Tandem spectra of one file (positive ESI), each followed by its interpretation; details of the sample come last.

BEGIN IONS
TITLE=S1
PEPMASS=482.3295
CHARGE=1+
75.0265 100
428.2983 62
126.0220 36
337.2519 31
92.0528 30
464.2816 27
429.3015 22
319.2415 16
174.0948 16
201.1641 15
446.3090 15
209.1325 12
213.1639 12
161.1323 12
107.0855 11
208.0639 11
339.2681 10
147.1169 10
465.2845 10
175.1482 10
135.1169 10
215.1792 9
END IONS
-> [M+H]+ of C27H47NO4S; best candidate, uncertain: CSCCNC(=O)CCC(C)C1CCC2C3C(O)C(O)C4CC(O)CCC4(C)C3CCC12C. Confidence 0.51. Observed at 271 s.
Peak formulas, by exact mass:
  446.3090 C27H44NO2S+ (2 H2O lost)
  428.2983 C27H42NOS+ (3 H2O lost)
  339.2681 C24H35O+
  337.2519 C24H33O+
  319.2415 C24H31+
  215.1792 C16H23+
  213.1639 C16H21+
  209.1325 C16H17+
  208.0639 C7H14NO4S+
  201.1641 C15H21+
  175.1482 C13H19+
  174.0948 C8H16NOS+
  161.1323 C12H17+
  147.1169 C11H15+
  135.1169 C10H15+
  126.0220 C2H8NO3S+
  107.0855 C8H11+
  92.0528 C3H10NS+
  75.0265 C3H7S+
Possible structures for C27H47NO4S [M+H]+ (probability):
  CSCCNC(=O)CCC(C)C1CCC2C3C(O)C(O)C4CC(O)CCC4(C)C3CCC12C: 0.51
  CSCCNC(=O)CCC(C)C1CCC2C3C(O)CC4CC(O)CCC4(C)C3CC(O)C12C: 0.17
  none of these: 0.32

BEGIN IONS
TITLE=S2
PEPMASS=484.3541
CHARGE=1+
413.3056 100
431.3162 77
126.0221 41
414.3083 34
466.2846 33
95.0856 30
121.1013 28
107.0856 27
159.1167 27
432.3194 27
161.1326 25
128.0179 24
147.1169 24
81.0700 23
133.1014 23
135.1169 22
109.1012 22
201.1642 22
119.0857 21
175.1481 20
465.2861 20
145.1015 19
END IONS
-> By mass alone: 161.1326 C12H17+, 159.1167 C12H15+, 147.1169 C11H15+, 145.1015 C11H13+, 135.1169 C10H15+, 133.1014 C10H13+, 121.1013 C9H13+, 119.0857 C9H11+, 109.1012 C8H13+, 107.0856 C8H11+, 95.0856 C7H11+, 81.0700 C6H9+. Observed at 265 s.

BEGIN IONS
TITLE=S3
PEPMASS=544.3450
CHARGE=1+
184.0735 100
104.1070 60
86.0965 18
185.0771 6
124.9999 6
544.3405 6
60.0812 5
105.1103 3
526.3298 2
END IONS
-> By mass alone: 104.1070 C5H14NO+, 86.0965 C5H12N+. Commonly read as 104.1070 (choline), though other structures fit. Observed at 305 s.

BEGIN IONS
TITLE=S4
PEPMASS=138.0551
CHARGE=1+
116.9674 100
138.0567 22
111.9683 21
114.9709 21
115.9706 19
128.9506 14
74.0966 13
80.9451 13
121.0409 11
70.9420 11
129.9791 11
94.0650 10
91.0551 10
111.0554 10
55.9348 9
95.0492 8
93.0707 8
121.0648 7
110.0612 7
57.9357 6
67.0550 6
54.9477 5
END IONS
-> Ion formula probably C7H8NO2+. Possibly formed in the source. Much of the strong signal is not assigned to this ion. Observed at 536 s.

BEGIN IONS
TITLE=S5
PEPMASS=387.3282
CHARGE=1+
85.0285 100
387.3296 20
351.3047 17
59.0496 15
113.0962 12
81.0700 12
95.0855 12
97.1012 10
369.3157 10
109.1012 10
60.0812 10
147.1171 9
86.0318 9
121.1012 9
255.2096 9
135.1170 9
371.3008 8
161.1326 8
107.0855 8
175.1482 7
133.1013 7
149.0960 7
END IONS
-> Formula candidates: C26H43O2+ (87% of fragment height). Under C26H43O2+: fragments: 369.3157 C26H41O+, 351.3047 C26H39+, 255.2096 C19H27+, 175.1482 C13H19+, 161.1326 C12H17+, 149.0960 C10H13O+, 147.1171 C11H15+, 135.1170 C10H15+, 133.1013 C10H13+, 121.1012 C9H13+, 113.0962 C7H13O+, 109.1012 C8H13+, 107.0855 C8H11+, 97.1012 C7H13+, 95.0855 C7H11+, 85.0285 C4H5O2+, 81.0700 C6H9+, 59.0496 C3H7O+. Observed at 308 s.

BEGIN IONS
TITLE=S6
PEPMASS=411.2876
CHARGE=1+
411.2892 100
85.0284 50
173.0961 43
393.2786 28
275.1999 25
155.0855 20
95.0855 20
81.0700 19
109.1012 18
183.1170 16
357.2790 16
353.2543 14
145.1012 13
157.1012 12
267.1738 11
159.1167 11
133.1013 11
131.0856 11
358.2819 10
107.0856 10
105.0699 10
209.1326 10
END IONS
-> Composition C27H39O3+; not identified further. A better scan would help confirm this. Confidence 0.93. Observed at 312 s.
Peak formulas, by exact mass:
  411.2892 C27H39O3+ (precursor)
  393.2786 C27H37O2+ (H2O lost)
  357.2790 C24H37O2+ (C3H2O lost)
  275.1999 C18H27O2+
  267.1738 C19H23O+
  209.1326 C16H17+
  183.1170 C14H15+
  173.0961 C12H13O+
  159.1167 C12H15+
  157.1012 C12H13+
  155.0855 C12H11+
  145.1012 C11H13+
  133.1013 C10H13+
  131.0856 C10H11+
  109.1012 C8H13+
  107.0856 C8H11+
  105.0699 C8H9+
  95.0855 C7H11+
  85.0284 C4H5O2+
  81.0700 C6H9+

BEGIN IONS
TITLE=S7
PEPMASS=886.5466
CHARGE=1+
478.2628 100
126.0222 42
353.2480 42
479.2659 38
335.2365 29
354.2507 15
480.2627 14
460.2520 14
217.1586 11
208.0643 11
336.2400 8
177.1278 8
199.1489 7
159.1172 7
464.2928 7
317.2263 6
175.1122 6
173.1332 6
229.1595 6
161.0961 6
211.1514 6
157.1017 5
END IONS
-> By mass alone: 173.1332 C13H17+, 159.1172 C12H15+, 157.1017 C12H13+. Observed at 256 s.

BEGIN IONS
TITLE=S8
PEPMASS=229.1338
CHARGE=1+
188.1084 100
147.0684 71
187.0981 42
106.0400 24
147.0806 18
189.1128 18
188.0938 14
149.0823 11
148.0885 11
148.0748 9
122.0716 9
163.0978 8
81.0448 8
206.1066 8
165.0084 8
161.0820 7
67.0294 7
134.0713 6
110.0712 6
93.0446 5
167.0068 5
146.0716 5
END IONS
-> Formula candidates: C14H17N2O+ (64% of fragment height). Top candidate: [M+H]+ of C14H16N2O. Under C14H17N2O+: peaks explained: 188.1084 C12H14NO+, 148.0748 C9H10NO+, 147.0806 C10H11O+, 93.0446 C5H5N2+, 81.0448 C4H5N2+, 67.0294 C3H3N2+. Observed at 408 s.

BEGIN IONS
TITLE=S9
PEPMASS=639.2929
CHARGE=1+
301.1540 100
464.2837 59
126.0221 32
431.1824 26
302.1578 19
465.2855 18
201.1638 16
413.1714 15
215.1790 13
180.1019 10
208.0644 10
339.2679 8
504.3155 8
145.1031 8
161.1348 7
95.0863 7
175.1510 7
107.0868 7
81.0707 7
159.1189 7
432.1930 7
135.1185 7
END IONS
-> By mass alone: 95.0863 C7H11+, 81.0707 C6H9+. Observed at 257 s.

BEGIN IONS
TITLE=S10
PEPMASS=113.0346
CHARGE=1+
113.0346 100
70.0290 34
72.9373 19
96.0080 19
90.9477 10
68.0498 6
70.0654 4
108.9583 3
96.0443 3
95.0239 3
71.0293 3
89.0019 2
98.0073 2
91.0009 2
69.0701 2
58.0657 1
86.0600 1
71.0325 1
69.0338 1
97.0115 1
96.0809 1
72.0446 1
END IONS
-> [M+H]+ of C4H4N2O2, probably Uracil, O=c1cc[nH]c(=O)[nH]1. Confidence 0.77. Observed at 297 s.
Peak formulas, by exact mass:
  113.0346 C4H5N2O2+ (precursor)
  96.0080 C4H2NO2+ (NH3 lost)
  95.0239 C4H3N2O+ (H2O lost)
  70.0290 C3H4NO+ (HNCO lost)
Possible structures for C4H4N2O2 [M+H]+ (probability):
  Uracil, O=c1cc[nH]c(=O)[nH]1: 0.77
  none of these: 0.23

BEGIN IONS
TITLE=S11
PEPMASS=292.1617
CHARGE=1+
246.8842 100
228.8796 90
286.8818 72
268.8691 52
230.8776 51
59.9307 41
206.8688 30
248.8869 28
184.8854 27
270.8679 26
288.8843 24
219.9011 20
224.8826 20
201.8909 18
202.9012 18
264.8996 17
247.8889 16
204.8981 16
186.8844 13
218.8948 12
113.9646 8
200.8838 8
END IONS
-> Reads as inorganic or metal-containing ion. Confidence 0.80. Observed at 470 s.

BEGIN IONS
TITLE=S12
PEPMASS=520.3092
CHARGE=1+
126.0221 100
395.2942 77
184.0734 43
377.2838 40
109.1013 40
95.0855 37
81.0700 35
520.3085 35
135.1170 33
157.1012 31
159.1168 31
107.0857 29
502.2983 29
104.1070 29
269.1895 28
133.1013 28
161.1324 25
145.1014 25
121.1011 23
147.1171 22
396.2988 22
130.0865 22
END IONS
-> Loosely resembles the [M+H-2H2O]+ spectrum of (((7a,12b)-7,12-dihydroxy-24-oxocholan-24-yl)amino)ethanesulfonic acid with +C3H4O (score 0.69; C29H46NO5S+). Formula candidates: C29H46NO5S+ (96% of fragment height). Under C29H46NO5S+: peaks explained: 502.2983 C29H44NO4S+, 395.2942 C27H39O2+, 377.2838 C27H37O+, 269.1895 C19H25O+, 161.1324 C12H17+, 159.1168 C12H15+, 157.1012 C12H13+, 147.1171 C11H15+, 145.1014 C11H13+, 135.1170 C10H15+, 133.1013 C10H13+, 130.0865 C6H12NO2+, 126.0221 C2H8NO3S+, 121.1011 C9H13+, 109.1013 C8H13+, 107.0857 C8H11+, 104.1070 C5H14NO+, 95.0855 C7H11+, 81.0700 C6H9+. Precursor loses H2O to 502.2983. Observed at 300 s.

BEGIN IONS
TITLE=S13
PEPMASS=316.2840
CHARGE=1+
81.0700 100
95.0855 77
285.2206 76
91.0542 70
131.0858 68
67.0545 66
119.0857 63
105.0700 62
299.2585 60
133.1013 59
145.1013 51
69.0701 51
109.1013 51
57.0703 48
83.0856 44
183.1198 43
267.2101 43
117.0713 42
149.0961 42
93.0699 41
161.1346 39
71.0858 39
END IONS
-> Ion formula probably C18H38NO3+. Confidence 0.66. Observed at 333 s.
Peak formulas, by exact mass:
  299.2585 C18H35O3+ (NH3 lost)
  149.0961 C10H13O+
  145.1013 C11H13+
  133.1013 C10H13+
  131.0858 C10H11+
  119.0857 C9H11+
  109.1013 C8H13+
  105.0700 C8H9+
  95.0855 C7H11+
  93.0699 C7H9+
  91.0542 C7H7+
  83.0856 C6H11+
  81.0700 C6H9+
  71.0858 C5H11+
  69.0701 C5H9+
  67.0545 C5H7+
  57.0703 C4H9+

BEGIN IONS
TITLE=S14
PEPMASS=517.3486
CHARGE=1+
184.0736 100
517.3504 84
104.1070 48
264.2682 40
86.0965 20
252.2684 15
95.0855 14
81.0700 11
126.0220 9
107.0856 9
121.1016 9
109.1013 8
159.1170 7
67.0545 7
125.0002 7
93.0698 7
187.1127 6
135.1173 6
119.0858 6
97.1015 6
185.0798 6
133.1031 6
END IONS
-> By mass alone: 159.1170 C12H15+, 135.1173 C10H15+, 121.1016 C9H13+, 119.0858 C9H11+, 109.1013 C8H13+, 107.0856 C8H11+, 104.1070 C5H14NO+, 97.1015 C7H13+, 95.0855 C7H11+, 93.0698 C7H9+, 86.0965 C5H12N+, 81.0700 C6H9+, 67.0545 C5H7+. Commonly read as 104.1070 (choline), though other structures fit. Observed at 297 s.

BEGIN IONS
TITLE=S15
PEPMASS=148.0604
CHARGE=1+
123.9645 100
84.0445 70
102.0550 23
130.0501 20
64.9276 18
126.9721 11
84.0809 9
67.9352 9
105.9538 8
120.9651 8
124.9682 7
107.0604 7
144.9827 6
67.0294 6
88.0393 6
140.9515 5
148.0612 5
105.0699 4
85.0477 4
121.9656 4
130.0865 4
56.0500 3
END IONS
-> [M+H]+ of C5H9NO4, probably glutamic acid, NC(CCC(=O)O)C(=O)O. Observed at 467 s.

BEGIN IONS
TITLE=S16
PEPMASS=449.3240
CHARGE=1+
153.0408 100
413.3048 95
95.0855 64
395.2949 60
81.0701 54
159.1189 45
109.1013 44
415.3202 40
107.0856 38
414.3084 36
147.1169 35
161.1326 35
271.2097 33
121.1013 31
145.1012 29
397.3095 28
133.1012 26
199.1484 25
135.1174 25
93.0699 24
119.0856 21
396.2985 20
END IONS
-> Composition C27H45O5+; not identified further. Confidence 1.00. Observed at 285 s.
Peak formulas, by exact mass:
  413.3048 C27H41O3+ (2 H2O lost)
  395.2949 C27H39O2+ (3 H2O lost)
  199.1484 C15H19+
  161.1326 C12H17+
  147.1169 C11H15+
  145.1012 C11H13+
  135.1174 C10H15+
  133.1012 C10H13+
  121.1013 C9H13+
  119.0856 C9H11+
  109.1013 C8H13+
  107.0856 C8H11+
  95.0855 C7H11+
  93.0699 C7H9+
  81.0701 C6H9+

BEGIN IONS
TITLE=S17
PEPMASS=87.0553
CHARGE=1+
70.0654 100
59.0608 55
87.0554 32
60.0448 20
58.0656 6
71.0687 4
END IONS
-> Likely formula C3H6N2O ([M+H]+, ion C3H7N2O+). Observed at 465 s.

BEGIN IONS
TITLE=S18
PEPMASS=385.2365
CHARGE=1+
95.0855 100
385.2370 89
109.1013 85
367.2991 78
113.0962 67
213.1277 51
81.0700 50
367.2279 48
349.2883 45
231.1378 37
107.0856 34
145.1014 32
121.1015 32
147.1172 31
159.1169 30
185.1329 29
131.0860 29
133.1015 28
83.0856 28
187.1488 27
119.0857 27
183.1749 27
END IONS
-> Likely formula C24H32O4 ([M+H]+, ion C24H33O4+). Confidence 0.73. Observed at 268 s.
Peak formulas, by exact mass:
  385.2370 C24H33O4+ (precursor)
  367.2279 C24H31O3+ (H2O lost)
  231.1378 C15H19O2+
  213.1277 C15H17O+
  187.1488 C14H19+
  185.1329 C14H17+
  183.1749 C12H23O+
  159.1169 C12H15+
  147.1172 C11H15+
  145.1014 C11H13+
  133.1015 C10H13+
  131.0860 C10H11+
  121.1015 C9H13+
  119.0857 C9H11+
  113.0962 C7H13O+
  109.1013 C8H13+
  107.0856 C8H11+
  95.0855 C7H11+
  83.0856 C6H11+
  81.0700 C6H9+
Possible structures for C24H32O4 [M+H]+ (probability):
  Resibufogenin, CC12CCC(O)CC1CCC1C2CCC2(C)C(c3ccc(=O)oc3)CC3OC312: 0.07
  CC(CCC(=O)O)C1CCC2C3C=CC4=CC(=O)CCC4(C)C3CC(=O)C12C: 0.04
  none of these: 0.89

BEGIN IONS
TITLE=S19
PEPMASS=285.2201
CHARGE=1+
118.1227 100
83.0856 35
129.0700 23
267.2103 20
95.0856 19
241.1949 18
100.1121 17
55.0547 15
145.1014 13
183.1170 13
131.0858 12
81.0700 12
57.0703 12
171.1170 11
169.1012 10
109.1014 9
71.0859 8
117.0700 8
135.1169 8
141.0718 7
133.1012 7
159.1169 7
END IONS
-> Precursor loses H2O to 267.2103. By mass alone: 171.1170 C13H15+, 169.1012 C13H13+, 159.1169 C12H15+, 145.1014 C11H13+, 135.1169 C10H15+, 133.1012 C10H13+, 131.0858 C10H11+, 129.0700 C10H9+, 117.0700 C9H9+, 109.1014 C8H13+, 95.0856 C7H11+, 83.0856 C6H11+, 81.0700 C6H9+, 71.0859 C5H11+, 57.0703 C4H9+, 55.0547 C4H7+. Observed at 317 s.

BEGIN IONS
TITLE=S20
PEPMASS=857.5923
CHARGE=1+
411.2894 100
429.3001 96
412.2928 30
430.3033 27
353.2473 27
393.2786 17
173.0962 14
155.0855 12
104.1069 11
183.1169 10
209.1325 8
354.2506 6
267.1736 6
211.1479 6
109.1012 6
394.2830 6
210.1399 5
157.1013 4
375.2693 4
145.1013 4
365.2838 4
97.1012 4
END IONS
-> Ion formula probably C54H81O8+. This ion alone may not settle the call. Confidence 0.88. Observed at 313 s.
Peak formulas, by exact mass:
  429.3001 C27H41O4+
  411.2894 C27H39O3+
  393.2786 C27H37O2+
  375.2693 C27H35O+
  365.2838 C26H37O+
  353.2473 C24H33O2+
  267.1736 C19H23O+
  211.1479 C16H19+
  209.1325 C16H17+
  183.1169 C14H15+
  173.0962 C12H13O+
  157.1013 C12H13+
  155.0855 C12H11+
  145.1013 C11H13+
  109.1012 C8H13+
  97.1012 C7H13+

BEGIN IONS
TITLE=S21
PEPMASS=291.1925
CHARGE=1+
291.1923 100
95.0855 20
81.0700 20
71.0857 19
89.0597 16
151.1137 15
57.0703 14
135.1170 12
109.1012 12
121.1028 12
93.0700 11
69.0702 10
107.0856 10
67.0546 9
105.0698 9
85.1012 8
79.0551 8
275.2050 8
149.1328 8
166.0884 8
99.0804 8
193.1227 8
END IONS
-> By mass alone: 149.1328 C11H17+, 135.1170 C10H15+, 109.1012 C8H13+, 107.0856 C8H11+, 95.0855 C7H11+, 93.0700 C7H9+, 89.0597 C4H9O2+, 85.1012 C6H13+, 81.0700 C6H9+, 79.0551 C6H7+, 71.0857 C5H11+, 69.0702 C5H9+, 67.0546 C5H7+, 57.0703 C4H9+. Commonly read as 89.0597 (polyethylene glycol unit), though other structures fit. Observed at 311 s.

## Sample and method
Organism: Mus musculus
MS platform: Q-Exactive
Preparation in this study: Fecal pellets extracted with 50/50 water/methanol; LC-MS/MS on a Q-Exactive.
Time: collection 13
Extract: 50/50 water/methanol
Setting: On counter
Medium: high-fat diet
Cage: 8
Material: feces
Latitude and longitude as deposited: 32.84 N, 117.26 W
Dose: 6 weeks
Genotype: LDLR knockout
Treatment: room air control
Dataset: Mouse Fecal Metabolites
